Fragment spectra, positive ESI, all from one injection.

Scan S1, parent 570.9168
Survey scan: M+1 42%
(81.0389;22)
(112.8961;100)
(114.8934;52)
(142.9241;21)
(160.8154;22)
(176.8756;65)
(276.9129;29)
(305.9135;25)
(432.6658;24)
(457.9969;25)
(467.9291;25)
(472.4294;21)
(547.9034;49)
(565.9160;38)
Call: Reads as inorganic or metal-containing ion. Retention time: 20.5 min. CE 35.

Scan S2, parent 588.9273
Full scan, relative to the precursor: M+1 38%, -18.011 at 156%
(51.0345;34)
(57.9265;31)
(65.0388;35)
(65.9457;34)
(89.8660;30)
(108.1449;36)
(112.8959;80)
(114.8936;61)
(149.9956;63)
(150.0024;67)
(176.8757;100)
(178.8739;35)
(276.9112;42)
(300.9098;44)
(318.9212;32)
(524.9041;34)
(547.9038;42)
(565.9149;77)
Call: Reads as inorganic or metal-containing ion. Retention time: 20.6 min. CE 35.

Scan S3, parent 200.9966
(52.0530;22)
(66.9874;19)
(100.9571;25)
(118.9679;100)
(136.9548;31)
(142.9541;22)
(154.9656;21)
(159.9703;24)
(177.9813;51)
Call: Reads as inorganic or metal-containing ion. Retention time: 20.6 min. CE 35.

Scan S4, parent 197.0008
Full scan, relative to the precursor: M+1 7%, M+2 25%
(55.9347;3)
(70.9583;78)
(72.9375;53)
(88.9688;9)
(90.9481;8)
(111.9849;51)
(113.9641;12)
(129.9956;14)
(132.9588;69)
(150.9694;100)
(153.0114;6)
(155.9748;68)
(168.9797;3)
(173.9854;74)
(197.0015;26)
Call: Reads as inorganic or metal-containing ion. Retention time: 20.7 min. CE 35.

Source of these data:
Source: Vibrio cholerae
Mass spectrometer: Thermo Fusion Orbitrap
Method: hilic pos
Material: bacterial cells
Strain: N16961 background
This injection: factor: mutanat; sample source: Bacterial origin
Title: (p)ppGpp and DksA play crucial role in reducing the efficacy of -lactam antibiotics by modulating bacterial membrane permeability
